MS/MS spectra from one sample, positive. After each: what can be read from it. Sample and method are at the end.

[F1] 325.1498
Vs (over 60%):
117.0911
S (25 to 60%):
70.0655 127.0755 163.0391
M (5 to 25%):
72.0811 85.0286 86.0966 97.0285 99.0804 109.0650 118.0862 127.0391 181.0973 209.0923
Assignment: Tentative formulas, best first: C14H21N4O5+ (score 0.17, explains 100%). Fragments with one fitting formula: 127.0755 C7H11O2+, 118.0862 C5H12NO2+, 117.0911 C6H13O2+, 109.0650 C7H9O+, 97.0285 C5H5O2+, 86.0966 C5H12N+, 85.0286 C4H5O2+, 72.0811 C4H10N+, 70.0655 C4H8N+. Commonly read as 70.0655 (proline immonium), though other structures fit. Elutes at 1.7 min.

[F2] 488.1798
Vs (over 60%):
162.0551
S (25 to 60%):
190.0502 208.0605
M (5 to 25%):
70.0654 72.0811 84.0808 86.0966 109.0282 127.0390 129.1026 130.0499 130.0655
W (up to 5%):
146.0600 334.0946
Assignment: Fragments with one fitting formula: 130.0655 C9H8N+, 130.0499 C5H8NO3+, 129.1026 C6H13N2O+, 127.0390 C6H7O3+, 86.0966 C5H12N+, 84.0808 C5H10N+, 72.0811 C4H10N+, 70.0654 C4H8N+. Commonly read as 86.0966 (leucine or isoleucine immonium), 70.0654 (proline immonium), though other structures fit. Elutes at 1.8 min.

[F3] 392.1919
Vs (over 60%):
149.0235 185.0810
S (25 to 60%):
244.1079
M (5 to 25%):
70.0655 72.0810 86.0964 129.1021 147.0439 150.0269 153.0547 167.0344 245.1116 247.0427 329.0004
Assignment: C17H30NO9+; most likely C17H26O9 as [M+NH4]+. No structure assigned. Estimated probability 0.79. Elutes at 1.8 min.
Annotated peaks: 147.0439 = C9H7O2+ | 149.0235 = C8H5O3+ | 153.0547 = C8H9O3+ | 167.0344 = C8H7O4+ | 185.0810 = C9H13O4+

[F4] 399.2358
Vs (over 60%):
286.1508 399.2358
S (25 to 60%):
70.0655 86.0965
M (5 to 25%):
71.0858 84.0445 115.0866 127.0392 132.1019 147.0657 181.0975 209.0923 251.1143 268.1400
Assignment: Probably not a sample metabolite as such: magnesium adduct ion, MgC18H35N2O6+. Estimated probability 0.51. Elutes at 1.9 min.

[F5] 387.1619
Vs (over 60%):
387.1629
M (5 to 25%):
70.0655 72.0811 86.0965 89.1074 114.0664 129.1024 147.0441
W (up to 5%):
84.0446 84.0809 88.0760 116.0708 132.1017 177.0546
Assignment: Tentative formulas, best first: C14H23N6O7+ (score 0.17, explains 94%). Fragments with one fitting formula: 129.1024 C6H13N2O+, 116.0708 C5H10NO2+, 89.1074 C4H13N2+, 88.0760 C4H10NO+, 86.0965 C5H12N+, 84.0809 C5H10N+, 84.0446 C4H6NO+, 72.0811 C4H10N+, 70.0655 C4H8N+. Commonly read as 86.0965 (leucine or isoleucine immonium), 84.0809 (lysine or pipecolate immonium), 70.0655 (proline immonium), though other structures fit. Elutes at 1.8 min.

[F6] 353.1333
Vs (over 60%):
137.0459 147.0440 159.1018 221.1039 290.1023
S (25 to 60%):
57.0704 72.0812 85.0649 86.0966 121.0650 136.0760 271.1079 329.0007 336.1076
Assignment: Tentative formulas, best first: C16H21N2O7+ (score 0.76, explains 89%). If C16H21N2O7+: peaks explained: 336.1076 C16H18NO7+, 290.1023 C15H16NO5+, 271.1079 C15H15N2O3+, 159.1018 C8H15O3+, 147.0440 C9H7O2+, 136.0760 C8H10NO+, 121.0650 C8H9O+, 86.0966 C5H12N+, 85.0649 C5H9O+, 72.0812 C4H10N+, 57.0704 C4H9+. Losses from the precursor: NH3 to 336.1076. Elutes at 1.7 min.

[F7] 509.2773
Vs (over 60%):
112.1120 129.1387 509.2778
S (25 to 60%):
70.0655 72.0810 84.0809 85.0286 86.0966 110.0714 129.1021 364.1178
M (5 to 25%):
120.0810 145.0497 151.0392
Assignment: Fragments with one fitting formula: 129.1387 C7H17N2+, 120.0810 C8H10N+, 112.1120 C7H14N+, 86.0966 C5H12N+, 85.0286 C4H5O2+, 84.0809 C5H10N+, 72.0810 C4H10N+, 70.0655 C4H8N+. Commonly read as 120.0810 (phenylalanine immonium), 86.0966 (leucine or isoleucine immonium), 84.0809 (lysine or pipecolate immonium), though other structures fit. Elutes at 1.9 min.

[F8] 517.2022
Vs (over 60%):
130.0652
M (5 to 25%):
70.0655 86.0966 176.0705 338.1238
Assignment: Tentatively O=C(Cc1c[nH]c2ccccc12)OC1C(O)C(O)C(O)C(OC2OC(CO)C(O)C(O)C2O)C1O or a related isomer (C22H29NO12, [M+NH4]+). Likely class: Indoles and derivatives. Estimated probability 0.51. Elutes at 1.7 min.
Annotated peaks: 70.0655 = C4H8N+ | 86.0966 = C5H12N+ | 130.0652 = C9H8N+ | 176.0705 = C10H10NO2+ | 338.1238 = C16H20NO7+
Structure candidates for C22H29NO12 [M+NH4]+, most likely first: O=C(Cc1c[nH]c2ccccc12)OC1C(O)C(O)C(O)C(OC2OC(CO)C(O)C(O)C2O)C1O, p=0.26 | O=C(Cc1c[nH]c2ccccc12)OC1C(O)C(O)C(OC2OC(CO)C(O)C(O)C2O)C(O)C1O, p=0.09 | O=C(Cc1c[nH]c2ccccc12)OC1C(O)C(O)C(O)C(O)C1OC1OC(CO)C(O)C(O)C1O, p=0.03 | not listed, p=0.62

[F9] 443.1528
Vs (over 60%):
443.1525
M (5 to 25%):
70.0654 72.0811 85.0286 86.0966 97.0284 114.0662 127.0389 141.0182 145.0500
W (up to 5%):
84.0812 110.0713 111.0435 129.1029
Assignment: Tentative formulas, best first: C16H23N6O9+ (score 0.12, explains 82%). Fragments with one fitting formula: 129.1029 C6H13N2O+, 114.0662 C4H8N3O+, 110.0713 C5H8N3+, 86.0966 C5H12N+, 85.0286 C4H5O2+, 84.0812 C5H10N+, 72.0811 C4H10N+, 70.0654 C4H8N+. Commonly read as 110.0713 (histidine immonium), 86.0966 (leucine or isoleucine immonium), 84.0812 (lysine or pipecolate immonium), though other structures fit. Elutes at 1.7 min.

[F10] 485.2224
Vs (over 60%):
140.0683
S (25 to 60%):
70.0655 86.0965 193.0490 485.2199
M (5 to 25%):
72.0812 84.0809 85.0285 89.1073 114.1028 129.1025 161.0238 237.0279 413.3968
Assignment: Best ion formula, uncertain: C19H34N4NaO9+. Another ion of the same compound would help confirm this. Estimated probability 0.82. Elutes at 1.9 min.
Annotated peaks: 70.0655 = C4H8N+ | 72.0812 = C4H10N+ | 84.0809 = C5H10N+ | 85.0285 = C4H5O2+ | 86.0965 = C5H12N+ | 89.1073 = C4H13N2+ | 114.1028 = C5H12N3+ | 129.1025 = C6H13N2O+ | 140.0683 = C5H11NNaO2+ | 161.0238 = C9H5O3+ | 485.2199 = C19H34N4NaO9+ (precursor)

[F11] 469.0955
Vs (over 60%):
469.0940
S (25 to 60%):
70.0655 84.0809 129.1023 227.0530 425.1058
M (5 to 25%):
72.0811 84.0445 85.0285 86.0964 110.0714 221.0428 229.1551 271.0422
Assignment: Losses from the precursor: CO2 to 425.1058. Fragments with one fitting formula: 129.1023 C6H13N2O+, 86.0964 C5H12N+, 85.0285 C4H5O2+, 84.0809 C5H10N+, 84.0445 C4H6NO+, 72.0811 C4H10N+, 70.0655 C4H8N+. Commonly read as 86.0964 (leucine or isoleucine immonium), 84.0809 (lysine or pipecolate immonium), 84.0445 (glutamate or glutamine fragment), though other structures fit. Elutes at 1.9 min.

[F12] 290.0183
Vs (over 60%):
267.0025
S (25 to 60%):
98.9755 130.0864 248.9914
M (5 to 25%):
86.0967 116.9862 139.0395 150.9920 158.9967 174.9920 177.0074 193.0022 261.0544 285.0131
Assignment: Likely metal adduct ion. Estimated probability 0.70. Elutes at 1.6 min.

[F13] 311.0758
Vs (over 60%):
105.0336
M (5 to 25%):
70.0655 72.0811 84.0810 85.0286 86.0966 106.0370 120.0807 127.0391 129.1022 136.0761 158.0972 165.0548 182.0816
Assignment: Fragments with one fitting formula: 136.0761 C8H10NO+, 127.0391 C6H7O3+, 120.0807 C8H10N+, 86.0966 C5H12N+, 85.0286 C4H5O2+, 84.0810 C5H10N+, 72.0811 C4H10N+, 70.0655 C4H8N+. Elutes at 1.9 min.

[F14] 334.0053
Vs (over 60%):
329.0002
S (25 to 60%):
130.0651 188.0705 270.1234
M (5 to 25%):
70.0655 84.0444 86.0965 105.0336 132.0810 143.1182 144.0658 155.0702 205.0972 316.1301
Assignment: Fragments with one fitting formula: 132.0810 C9H10N+, 130.0651 C9H8N+, 86.0965 C5H12N+, 84.0444 C4H6NO+, 70.0655 C4H8N+. Commonly read as 130.0651 (indole methylene), 86.0965 (leucine or isoleucine immonium), though other structures fit. Elutes at 1.8 min.

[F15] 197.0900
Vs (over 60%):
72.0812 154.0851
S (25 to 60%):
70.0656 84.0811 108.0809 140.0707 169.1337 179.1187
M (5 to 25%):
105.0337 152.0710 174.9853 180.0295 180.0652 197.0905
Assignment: C7H14N2NaO3+; most likely C7H14N2O3 as [M+Na]+. No structure assigned. Likely class: Carboxylic acids and derivatives. Another ion of the same compound would help confirm this. Estimated probability 0.92. Elutes at 1.7 min.
Annotated peaks: 70.0656 = C4H8N+ | 72.0812 = C4H10N+ | 84.0811 = C5H10N+ | 105.0337 = C7H5O+ (H9N2NaO2 lost) | 108.0809 = C7H10N+ (H4NNaO3 lost) | 140.0707 = C7H10NO2+ (H4NNaO lost) | 197.0905 = C7H14N2NaO3+ (precursor)

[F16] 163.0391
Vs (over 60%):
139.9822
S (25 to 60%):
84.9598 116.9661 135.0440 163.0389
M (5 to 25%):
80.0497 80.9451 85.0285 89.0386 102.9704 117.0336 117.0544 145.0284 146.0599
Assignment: Best ion formula, uncertain: C9H7O3+. Some main peaks are unassigned, so the spectrum may be mixed. Elutes at 1.8 min.

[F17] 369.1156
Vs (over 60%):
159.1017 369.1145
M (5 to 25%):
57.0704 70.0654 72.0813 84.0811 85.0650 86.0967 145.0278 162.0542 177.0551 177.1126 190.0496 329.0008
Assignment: Fragments with one fitting formula: 159.1017 C8H15O3+, 86.0967 C5H12N+, 85.0650 C5H9O+, 84.0811 C5H10N+, 72.0813 C4H10N+, 70.0654 C4H8N+, 57.0704 C4H9+. Commonly read as 86.0967 (leucine or isoleucine immonium), 70.0654 (proline immonium), though other structures fit. Elutes at 1.8 min.

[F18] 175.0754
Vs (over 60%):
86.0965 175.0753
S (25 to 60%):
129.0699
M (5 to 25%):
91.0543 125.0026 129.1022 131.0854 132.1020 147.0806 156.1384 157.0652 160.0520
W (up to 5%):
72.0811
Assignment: Losses from the precursor: H2O to 157.0652, CH2O2 to 129.0699. Fragments with one fitting formula: 131.0854 C10H11+, 129.0699 C10H9+, 91.0543 C7H7+, 86.0965 C5H12N+. Commonly read as 86.0965 (leucine or isoleucine immonium), though other structures fit. Elutes at 1.8 min.

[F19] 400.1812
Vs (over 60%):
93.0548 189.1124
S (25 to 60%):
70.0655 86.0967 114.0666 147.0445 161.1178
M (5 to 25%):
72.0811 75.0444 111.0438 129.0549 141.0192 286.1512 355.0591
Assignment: Fragments with one fitting formula: 161.1178 C8H17O3+, 129.0549 C6H9O3+, 93.0548 C3H9O3+, 86.0967 C5H12N+, 75.0444 C3H7O2+, 72.0811 C4H10N+, 70.0655 C4H8N+. Commonly read as 86.0967 (leucine or isoleucine immonium), 70.0655 (proline immonium), though other structures fit. Elutes at 1.6 min.

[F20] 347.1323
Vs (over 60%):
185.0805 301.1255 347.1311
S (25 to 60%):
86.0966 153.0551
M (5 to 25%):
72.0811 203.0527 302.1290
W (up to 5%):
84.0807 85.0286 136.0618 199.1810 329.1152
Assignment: Losses from the precursor: C6H10O5 to 185.0805. Fragments with one fitting formula: 153.0551 C8H9O3+, 86.0966 C5H12N+, 84.0807 C5H10N+, 72.0811 C4H10N+. Commonly read as 86.0966 (leucine or isoleucine immonium), though other structures fit. Elutes at 1.6 min.

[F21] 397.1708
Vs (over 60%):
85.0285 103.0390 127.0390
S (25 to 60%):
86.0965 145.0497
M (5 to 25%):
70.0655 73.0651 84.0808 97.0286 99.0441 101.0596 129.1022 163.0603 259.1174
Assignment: Tentative formulas, best first: C17H25N4O7+ (score 0.12, explains 97%). Losses from the precursor: C12H20O10 to 73.0651. Fragments with one fitting formula: 103.0390 C4H7O3+, 99.0441 C5H7O2+, 97.0286 C5H5O2+, 86.0965 C5H12N+, 85.0285 C4H5O2+, 84.0808 C5H10N+, 73.0651 C4H9O+, 70.0655 C4H8N+. Commonly read as 86.0965 (leucine or isoleucine immonium), 84.0808 (lysine or pipecolate immonium), 70.0655 (proline immonium), though other structures fit. Elutes at 1.8 min.

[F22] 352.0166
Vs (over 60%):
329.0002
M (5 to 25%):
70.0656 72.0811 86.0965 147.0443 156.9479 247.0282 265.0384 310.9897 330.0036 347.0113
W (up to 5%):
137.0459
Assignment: Fragments with one fitting formula: 86.0965 C5H12N+, 72.0811 C4H10N+, 70.0656 C4H8N+. Commonly read as 86.0965 (leucine or isoleucine immonium), though other structures fit. Elutes at 1.8 min.

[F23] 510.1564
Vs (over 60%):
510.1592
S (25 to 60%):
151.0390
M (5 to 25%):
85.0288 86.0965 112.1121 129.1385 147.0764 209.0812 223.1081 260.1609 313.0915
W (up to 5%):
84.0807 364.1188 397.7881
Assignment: Tentative formulas, best first: C18H28N3O14+ (score 0.14, explains 89%). Fragments with one fitting formula: 147.0764 C5H11N2O3+, 129.1385 C7H17N2+, 112.1121 C7H14N+, 86.0965 C5H12N+, 85.0288 C4H5O2+, 84.0807 C5H10N+. Commonly read as 86.0965 (leucine or isoleucine immonium), though other structures fit. Elutes at 1.7 min.

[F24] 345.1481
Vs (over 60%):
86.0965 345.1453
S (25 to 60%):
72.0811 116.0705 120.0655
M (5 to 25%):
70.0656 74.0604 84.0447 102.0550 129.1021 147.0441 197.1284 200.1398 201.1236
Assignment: Tentative formulas, best first: C15H25N2O5S+ (score 0.30, explains 94%). Fragments with one fitting formula: 120.0655 C4H10NO3+, 116.0705 C5H10NO2+, 102.0550 C4H8NO2+, 86.0965 C5H12N+, 84.0447 C4H6NO+, 74.0604 C3H8NO+, 72.0811 C4H10N+, 70.0656 C4H8N+. Commonly read as 86.0965 (leucine or isoleucine immonium), 70.0656 (proline immonium), though other structures fit. Elutes at 1.8 min.

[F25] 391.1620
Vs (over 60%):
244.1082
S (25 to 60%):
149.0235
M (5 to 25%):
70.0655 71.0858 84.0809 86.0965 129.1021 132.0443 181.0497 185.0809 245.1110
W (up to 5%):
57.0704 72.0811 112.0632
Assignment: Fragments with one fitting formula: 86.0965 C5H12N+, 84.0809 C5H10N+, 71.0858 C5H11+, 70.0655 C4H8N+. Elutes at 1.9 min.

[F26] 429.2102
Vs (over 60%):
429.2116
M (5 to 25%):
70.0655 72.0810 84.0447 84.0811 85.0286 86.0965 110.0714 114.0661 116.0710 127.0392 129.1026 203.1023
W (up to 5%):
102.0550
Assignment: Fragments with one fitting formula: 129.1026 C6H13N2O+, 127.0392 C6H7O3+, 116.0710 C5H10NO2+, 114.0661 C4H8N3O+, 102.0550 C4H8NO2+, 86.0965 C5H12N+, 85.0286 C4H5O2+, 84.0811 C5H10N+, 84.0447 C4H6NO+, 72.0810 C4H10N+, 70.0655 C4H8N+. Commonly read as 86.0965 (leucine or isoleucine immonium), 84.0811 (lysine or pipecolate immonium), 84.0447 (glutamate or glutamine fragment), though other structures fit. Elutes at 1.9 min.

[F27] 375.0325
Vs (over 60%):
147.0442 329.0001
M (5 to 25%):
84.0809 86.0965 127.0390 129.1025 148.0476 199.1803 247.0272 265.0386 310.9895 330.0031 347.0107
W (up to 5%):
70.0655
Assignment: Fragments with one fitting formula: 129.1025 C6H13N2O+, 86.0965 C5H12N+, 84.0809 C5H10N+. Commonly read as 86.0965 (leucine or isoleucine immonium), though other structures fit. Elutes at 1.8 min.

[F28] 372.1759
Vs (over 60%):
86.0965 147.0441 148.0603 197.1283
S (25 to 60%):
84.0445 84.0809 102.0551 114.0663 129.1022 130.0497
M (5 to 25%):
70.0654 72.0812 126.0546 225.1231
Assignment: C16H26N3O7+; most likely C16H25N3O7 as [M+H]+. No structure assigned. Likely class: Polypeptides. Estimated probability 0.90. Elutes at 1.9 min.
Annotated peaks: 70.0654 = C4H8N+ | 72.0812 = C4H10N+ | 84.0445 = C4H6NO+ | 84.0809 = C5H10N+ | 86.0965 = C5H12N+ | 102.0551 = C4H8NO2+ | 114.0663 = C4H8N3O+ | 126.0546 = C6H8NO2+ | 129.1022 = C6H13N2O+ | 130.0497 = C5H8NO3+ | 147.0441 = C9H7O2+ | 148.0603 = C5H10NO4+ | 197.1283 = C10H17N2O2+ | 225.1231 = C11H17N2O3+
Structure candidates, most likely first: CC(C)CC(NC(=O)C1CCC(=O)N1)C(=O)NC(CCC(=O)O)C(=O)O as [M+H]+ (in silico), p=0.15 | Glu-Leu-Glu, CC(C)CC(NC(=O)C(N)CCC(=O)O)C(=O)NC(CCC(=O)O)C(=O)O as [M+H-H2O]+, p=0.10 | not listed, p=0.75

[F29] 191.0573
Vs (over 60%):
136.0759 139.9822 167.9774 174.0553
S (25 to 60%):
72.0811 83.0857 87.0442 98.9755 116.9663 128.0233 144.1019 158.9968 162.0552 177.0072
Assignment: Fragments with one fitting formula: 136.0759 C8H10NO+, 87.0442 C4H7O2+, 83.0857 C6H11+, 72.0811 C4H10N+. Commonly read as 136.0759 (tyrosine immonium), though other structures fit. Elutes at 1.7 min.
